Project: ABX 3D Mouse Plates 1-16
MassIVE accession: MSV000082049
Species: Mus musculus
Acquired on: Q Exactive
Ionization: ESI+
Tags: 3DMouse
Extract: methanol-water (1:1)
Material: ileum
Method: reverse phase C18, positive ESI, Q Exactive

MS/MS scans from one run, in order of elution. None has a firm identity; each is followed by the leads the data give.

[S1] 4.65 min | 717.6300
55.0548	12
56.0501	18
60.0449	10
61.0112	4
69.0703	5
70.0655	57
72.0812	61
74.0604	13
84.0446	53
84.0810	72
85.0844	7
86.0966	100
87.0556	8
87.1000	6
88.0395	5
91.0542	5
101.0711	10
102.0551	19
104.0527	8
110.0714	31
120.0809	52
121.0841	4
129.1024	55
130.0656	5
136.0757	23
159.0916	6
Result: Tentative formulas, best first: C48H81N2O2+ (87% of fragment height). By mass alone: 159.0916 C10H11N2+, 129.1024 C6H13N2O+, 120.0809 C8H10N+, 110.0714 C5H8N3+, 102.0551 C4H8NO2+, 101.0711 C4H9N2O+, 91.0542 C7H7+, 87.0556 C3H7N2O+, 86.0966 C5H12N+, 84.0810 C5H10N+, 84.0446 C4H6NO+, 74.0604 C3H8NO+, 72.0812 C4H10N+, 70.0655 C4H8N+, 69.0703 C5H9+, 60.0449 C2H6NO+, 56.0501 C3H6N+, 55.0548 C4H7+.

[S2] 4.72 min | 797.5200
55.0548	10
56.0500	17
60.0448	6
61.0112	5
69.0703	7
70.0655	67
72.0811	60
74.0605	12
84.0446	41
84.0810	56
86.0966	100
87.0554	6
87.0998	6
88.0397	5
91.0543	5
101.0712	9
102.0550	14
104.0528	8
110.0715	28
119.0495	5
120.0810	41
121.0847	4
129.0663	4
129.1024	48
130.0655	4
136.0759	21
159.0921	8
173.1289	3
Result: By mass alone: 159.0921 C10H11N2+, 136.0759 C8H10NO+, 129.1024 C6H13N2O+, 120.0810 C8H10N+, 102.0550 C4H8NO2+, 101.0712 C4H9N2O+, 88.0397 C3H6NO2+, 87.0554 C3H7N2O+, 86.0966 C5H12N+, 84.0810 C5H10N+, 84.0446 C4H6NO+, 74.0605 C3H8NO+, 72.0811 C4H10N+, 70.0655 C4H8N+, 69.0703 C5H9+, 60.0448 C2H6NO+, 56.0500 C3H6N+, 55.0548 C4H7+.

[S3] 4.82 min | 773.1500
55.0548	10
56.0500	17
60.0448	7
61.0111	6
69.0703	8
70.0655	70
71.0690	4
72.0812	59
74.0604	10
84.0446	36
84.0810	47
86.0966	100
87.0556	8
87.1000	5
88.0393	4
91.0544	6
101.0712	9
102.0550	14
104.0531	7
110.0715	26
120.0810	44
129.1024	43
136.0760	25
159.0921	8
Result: By mass alone: 159.0921 C10H11N2+, 136.0760 C8H10NO+, 129.1024 C6H13N2O+, 120.0810 C8H10N+, 102.0550 C4H8NO2+, 101.0712 C4H9N2O+, 91.0544 C7H7+, 87.0556 C3H7N2O+, 86.0966 C5H12N+, 84.0810 C5H10N+, 84.0446 C4H6NO+, 74.0604 C3H8NO+, 72.0812 C4H10N+, 70.0655 C4H8N+, 69.0703 C5H9+, 60.0448 C2H6NO+, 56.0500 C3H6N+, 55.0548 C4H7+.

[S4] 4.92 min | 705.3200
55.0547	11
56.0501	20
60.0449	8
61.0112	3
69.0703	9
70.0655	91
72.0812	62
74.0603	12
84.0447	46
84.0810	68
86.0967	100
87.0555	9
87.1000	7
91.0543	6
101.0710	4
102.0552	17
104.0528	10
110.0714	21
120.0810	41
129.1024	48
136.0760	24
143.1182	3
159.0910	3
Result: Tentative formulas, best first: C30H49N4O15+ (94% of fragment height). By mass alone: 136.0760 C8H10NO+, 129.1024 C6H13N2O+, 120.0810 C8H10N+, 110.0714 C5H8N3+, 102.0552 C4H8NO2+, 91.0543 C7H7+, 87.0555 C3H7N2O+, 86.0967 C5H12N+, 84.0810 C5H10N+, 84.0447 C4H6NO+, 74.0603 C3H8NO+, 72.0812 C4H10N+, 70.0655 C4H8N+, 69.0703 C5H9+, 60.0449 C2H6NO+, 56.0501 C3H6N+, 55.0547 C4H7+.

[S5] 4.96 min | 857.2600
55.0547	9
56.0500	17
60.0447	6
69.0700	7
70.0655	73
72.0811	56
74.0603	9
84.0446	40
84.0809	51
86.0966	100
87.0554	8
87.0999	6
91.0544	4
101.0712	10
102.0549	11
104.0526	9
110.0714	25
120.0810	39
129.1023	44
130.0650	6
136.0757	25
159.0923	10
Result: By mass alone: 159.0923 C10H11N2+, 130.0650 C9H8N+, 129.1023 C6H13N2O+, 120.0810 C8H10N+, 110.0714 C5H8N3+, 102.0549 C4H8NO2+, 101.0712 C4H9N2O+, 87.0554 C3H7N2O+, 86.0966 C5H12N+, 84.0809 C5H10N+, 84.0446 C4H6NO+, 74.0603 C3H8NO+, 72.0811 C4H10N+, 70.0655 C4H8N+, 69.0700 C5H9+, 60.0447 C2H6NO+, 56.0500 C3H6N+, 55.0547 C4H7+.

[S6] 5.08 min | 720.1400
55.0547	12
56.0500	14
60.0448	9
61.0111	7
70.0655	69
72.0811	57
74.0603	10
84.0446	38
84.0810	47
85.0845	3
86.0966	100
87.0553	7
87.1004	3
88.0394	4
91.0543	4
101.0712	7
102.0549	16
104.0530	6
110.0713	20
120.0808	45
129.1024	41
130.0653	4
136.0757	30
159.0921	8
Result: By mass alone: 159.0921 C10H11N2+, 129.1024 C6H13N2O+, 120.0808 C8H10N+, 110.0713 C5H8N3+, 102.0549 C4H8NO2+, 101.0712 C4H9N2O+, 87.0553 C3H7N2O+, 86.0966 C5H12N+, 84.0810 C5H10N+, 84.0446 C4H6NO+, 74.0603 C3H8NO+, 72.0811 C4H10N+, 70.0655 C4H8N+, 60.0448 C2H6NO+, 56.0500 C3H6N+, 55.0547 C4H7+.

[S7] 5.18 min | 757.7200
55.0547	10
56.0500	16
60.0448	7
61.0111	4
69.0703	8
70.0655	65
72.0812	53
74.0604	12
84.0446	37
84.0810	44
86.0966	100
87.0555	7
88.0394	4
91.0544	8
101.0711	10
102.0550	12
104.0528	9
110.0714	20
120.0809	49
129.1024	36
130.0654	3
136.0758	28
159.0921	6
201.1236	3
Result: Tentative formulas, best first: C49H93N2O3+ (92% of fragment height). By mass alone: 159.0921 C10H11N2+, 136.0758 C8H10NO+, 129.1024 C6H13N2O+, 120.0809 C8H10N+, 110.0714 C5H8N3+, 102.0550 C4H8NO2+, 101.0711 C4H9N2O+, 91.0544 C7H7+, 87.0555 C3H7N2O+, 86.0966 C5H12N+, 84.0810 C5H10N+, 84.0446 C4H6NO+, 74.0604 C3H8NO+, 72.0812 C4H10N+, 70.0655 C4H8N+, 69.0703 C5H9+, 60.0448 C2H6NO+, 56.0500 C3H6N+, 55.0547 C4H7+.

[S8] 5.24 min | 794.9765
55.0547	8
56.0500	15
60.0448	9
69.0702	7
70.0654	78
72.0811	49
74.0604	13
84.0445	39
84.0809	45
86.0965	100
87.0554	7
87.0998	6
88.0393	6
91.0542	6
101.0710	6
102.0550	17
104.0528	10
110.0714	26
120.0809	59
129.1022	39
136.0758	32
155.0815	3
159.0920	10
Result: By mass alone: 159.0920 C10H11N2+, 120.0809 C8H10N+, 110.0714 C5H8N3+, 102.0550 C4H8NO2+, 101.0710 C4H9N2O+, 91.0542 C7H7+, 88.0393 C3H6NO2+, 87.0554 C3H7N2O+, 86.0965 C5H12N+, 84.0809 C5H10N+, 84.0445 C4H6NO+, 74.0604 C3H8NO+, 72.0811 C4H10N+, 70.0654 C4H8N+, 69.0702 C5H9+, 60.0448 C2H6NO+, 56.0500 C3H6N+, 55.0547 C4H7+.

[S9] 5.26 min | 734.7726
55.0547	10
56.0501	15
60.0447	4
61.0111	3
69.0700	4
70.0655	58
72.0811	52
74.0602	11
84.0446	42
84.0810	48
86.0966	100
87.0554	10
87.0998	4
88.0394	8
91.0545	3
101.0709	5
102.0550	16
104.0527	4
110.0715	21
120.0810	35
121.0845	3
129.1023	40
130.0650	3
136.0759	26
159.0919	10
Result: Tentative formulas, best first: C49H100NO2+ (77% of fragment height). By mass alone: 159.0919 C10H11N2+, 136.0759 C8H10NO+, 120.0810 C8H10N+, 102.0550 C4H8NO2+, 88.0394 C3H6NO2+, 87.0554 C3H7N2O+, 86.0966 C5H12N+, 84.0810 C5H10N+, 84.0446 C4H6NO+, 74.0602 C3H8NO+, 72.0811 C4H10N+, 70.0655 C4H8N+, 56.0501 C3H6N+, 55.0547 C4H7+.

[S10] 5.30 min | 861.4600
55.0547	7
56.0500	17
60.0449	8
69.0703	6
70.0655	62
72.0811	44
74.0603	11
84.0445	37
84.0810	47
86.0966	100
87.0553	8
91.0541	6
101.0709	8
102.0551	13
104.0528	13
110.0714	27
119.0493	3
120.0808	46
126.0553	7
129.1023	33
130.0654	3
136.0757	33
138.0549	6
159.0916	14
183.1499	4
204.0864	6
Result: By mass alone: 159.0916 C10H11N2+, 129.1023 C6H13N2O+, 126.0553 C6H8NO2+, 120.0808 C8H10N+, 110.0714 C5H8N3+, 102.0551 C4H8NO2+, 101.0709 C4H9N2O+, 91.0541 C7H7+, 87.0553 C3H7N2O+, 86.0966 C5H12N+, 84.0810 C5H10N+, 84.0445 C4H6NO+, 74.0603 C3H8NO+, 72.0811 C4H10N+, 70.0655 C4H8N+, 69.0703 C5H9+, 60.0449 C2H6NO+, 56.0500 C3H6N+, 55.0547 C4H7+.

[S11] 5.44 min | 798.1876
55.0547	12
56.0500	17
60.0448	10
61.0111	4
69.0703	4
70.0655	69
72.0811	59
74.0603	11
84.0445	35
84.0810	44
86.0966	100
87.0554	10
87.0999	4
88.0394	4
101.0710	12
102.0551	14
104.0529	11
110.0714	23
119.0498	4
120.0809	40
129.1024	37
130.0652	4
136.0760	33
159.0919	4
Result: By mass alone: 136.0760 C8H10NO+, 129.1024 C6H13N2O+, 120.0809 C8H10N+, 110.0714 C5H8N3+, 102.0551 C4H8NO2+, 101.0710 C4H9N2O+, 87.0554 C3H7N2O+, 86.0966 C5H12N+, 84.0810 C5H10N+, 84.0445 C4H6NO+, 74.0603 C3H8NO+, 72.0811 C4H10N+, 70.0655 C4H8N+, 60.0448 C2H6NO+, 56.0500 C3H6N+, 55.0547 C4H7+.

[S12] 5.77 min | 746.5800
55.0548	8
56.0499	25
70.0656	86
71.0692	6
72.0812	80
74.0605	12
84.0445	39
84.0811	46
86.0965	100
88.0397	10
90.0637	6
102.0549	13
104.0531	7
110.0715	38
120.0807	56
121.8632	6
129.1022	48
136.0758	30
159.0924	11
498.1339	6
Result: By mass alone: 136.0758 C8H10NO+, 120.0807 C8H10N+, 102.0549 C4H8NO2+, 88.0397 C3H6NO2+, 86.0965 C5H12N+, 84.0811 C5H10N+, 84.0445 C4H6NO+, 74.0605 C3H8NO+, 72.0812 C4H10N+, 70.0656 C4H8N+, 56.0499 C3H6N+, 55.0548 C4H7+.

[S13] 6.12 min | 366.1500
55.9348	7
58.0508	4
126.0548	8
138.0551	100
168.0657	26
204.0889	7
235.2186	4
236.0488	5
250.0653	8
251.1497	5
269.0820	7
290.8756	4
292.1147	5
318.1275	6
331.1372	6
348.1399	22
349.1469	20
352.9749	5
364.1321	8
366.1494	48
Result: Mass differences fit H2O to 348.1399. By mass alone: 138.0551 C7H8NO2+.

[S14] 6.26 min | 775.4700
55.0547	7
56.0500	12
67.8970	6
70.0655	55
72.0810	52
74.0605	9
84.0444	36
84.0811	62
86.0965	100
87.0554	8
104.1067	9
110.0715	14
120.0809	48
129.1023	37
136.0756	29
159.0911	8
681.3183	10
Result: By mass alone: 159.0911 C10H11N2+, 129.1023 C6H13N2O+, 120.0809 C8H10N+, 104.1067 C5H14NO+, 87.0554 C3H7N2O+, 86.0965 C5H12N+, 84.0811 C5H10N+, 84.0444 C4H6NO+, 74.0605 C3H8NO+, 72.0810 C4H10N+, 70.0655 C4H8N+, 56.0500 C3H6N+, 55.0547 C4H7+.

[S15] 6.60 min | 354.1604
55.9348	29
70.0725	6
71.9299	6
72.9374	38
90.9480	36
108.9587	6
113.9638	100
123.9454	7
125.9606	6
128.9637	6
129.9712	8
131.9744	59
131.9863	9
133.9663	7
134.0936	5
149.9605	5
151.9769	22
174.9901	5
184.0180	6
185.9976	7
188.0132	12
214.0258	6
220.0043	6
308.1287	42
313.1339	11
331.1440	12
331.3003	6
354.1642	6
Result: Probably not a sample metabolite as such: iron adduct ion, FeC16H30N2O3+. Confidence 0.75.

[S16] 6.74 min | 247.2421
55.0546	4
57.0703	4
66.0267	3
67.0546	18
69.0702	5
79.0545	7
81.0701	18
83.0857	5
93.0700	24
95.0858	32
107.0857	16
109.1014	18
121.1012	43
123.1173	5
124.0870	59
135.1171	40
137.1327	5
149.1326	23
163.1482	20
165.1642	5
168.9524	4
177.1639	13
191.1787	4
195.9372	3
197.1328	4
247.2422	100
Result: Ion formula C18H31+; adduct and structure open. May be an in-source fragment. Confidence 1.00.
Peaks: 55.0546: C4H7+; 57.0703: C4H9+; 67.0546: C5H7+; 69.0702: C5H9+; 79.0545: C6H7+; 81.0701: C6H9+; 83.0857: C6H11+; 93.0700: C7H9+; 95.0858: C7H11+; 107.0857: C8H11+; 109.1014: C8H13+; 121.1012: C9H13+; 123.1173: C9H15+; 135.1171: C10H15+; 137.1327: C10H17+; 149.1326: C11H17+; 163.1482: C12H19+; 165.1642: C12H21+; 177.1639: C13H21+; 191.1787: C14H23+; 247.2422: C18H31+ precursor
